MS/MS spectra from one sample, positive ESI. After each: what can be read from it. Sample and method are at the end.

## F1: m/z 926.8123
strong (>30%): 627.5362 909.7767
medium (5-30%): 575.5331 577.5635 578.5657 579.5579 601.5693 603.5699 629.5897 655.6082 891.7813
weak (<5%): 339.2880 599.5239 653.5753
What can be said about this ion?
Tentative composition C59H108NO6+. A better scan would help confirm this. Elutes at 27.6 min.

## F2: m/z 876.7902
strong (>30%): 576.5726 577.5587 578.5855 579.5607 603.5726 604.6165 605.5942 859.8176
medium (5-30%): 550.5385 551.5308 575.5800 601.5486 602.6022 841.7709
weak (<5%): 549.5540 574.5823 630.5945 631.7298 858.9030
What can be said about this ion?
Tentative composition C55H104NO6+. The selected precursor is its M+2 isotope peak. Elutes at 27.6 min.

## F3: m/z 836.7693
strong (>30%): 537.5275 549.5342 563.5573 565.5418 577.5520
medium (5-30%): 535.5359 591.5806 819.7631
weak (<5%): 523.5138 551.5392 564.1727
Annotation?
Ion formula C52H102NO6+; adduct and structure open. A better scan would help confirm this. Elutes at 27.7 min.

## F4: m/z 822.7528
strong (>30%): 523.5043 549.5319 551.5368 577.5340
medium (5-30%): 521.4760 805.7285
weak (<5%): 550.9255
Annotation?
Ion formula C51H100NO6+; adduct and structure open. A better scan would help confirm this. Elutes at 27.6 min.

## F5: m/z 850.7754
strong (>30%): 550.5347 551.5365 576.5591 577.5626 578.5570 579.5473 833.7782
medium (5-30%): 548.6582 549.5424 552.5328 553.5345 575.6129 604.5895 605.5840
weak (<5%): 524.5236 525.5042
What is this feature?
Tentative composition C53H102NO6+. The selected precursor is its M+2 isotope peak. Elutes at 27.6 min.

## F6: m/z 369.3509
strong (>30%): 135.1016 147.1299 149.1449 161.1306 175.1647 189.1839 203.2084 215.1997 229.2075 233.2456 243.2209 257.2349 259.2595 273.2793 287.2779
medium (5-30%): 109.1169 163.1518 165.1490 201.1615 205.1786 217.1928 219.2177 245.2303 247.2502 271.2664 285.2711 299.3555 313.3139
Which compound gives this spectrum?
Ion formula C27H45+; adduct and structure open. A better scan would help confirm this. Much of the strong signal is not assigned to this ion. Elutes at 27.7 min.

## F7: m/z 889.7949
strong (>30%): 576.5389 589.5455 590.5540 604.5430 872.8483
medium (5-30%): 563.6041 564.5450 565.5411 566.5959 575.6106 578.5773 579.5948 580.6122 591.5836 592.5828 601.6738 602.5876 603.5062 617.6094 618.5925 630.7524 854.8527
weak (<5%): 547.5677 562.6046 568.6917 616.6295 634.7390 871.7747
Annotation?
Tentative composition C55H105N2O6+. Another ion of the same compound would help confirm this. Elutes at 27.6 min.

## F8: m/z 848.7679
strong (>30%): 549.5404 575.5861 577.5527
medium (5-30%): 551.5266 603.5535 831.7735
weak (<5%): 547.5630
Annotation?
Ion formula C53H102NO6+; adduct and structure open. A better scan would help confirm this. Elutes at 27.6 min.

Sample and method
Organism: Homo sapiens
Acquired on: LTQ Orbitrap Velos
Study design: Lipidomics of human cell lines to see how Zika virus infection changes host lipids, especially sphingolipids. Huh7 cells were mock or Zika infected for 24 and 48 h, HEK293T cells expressed ZIKV NS4B versus empty vector, and Huh7 cells were treated with sphingolipid synthesis inhibitors versus vehicle.
Strain: Huh7 cell line
Time: 48 h post infection
Method: positive ion mode lipidomics, LC-MS/MS
Material: cultured cells (lipid extract)
Treatment: Zika virus infection
Study: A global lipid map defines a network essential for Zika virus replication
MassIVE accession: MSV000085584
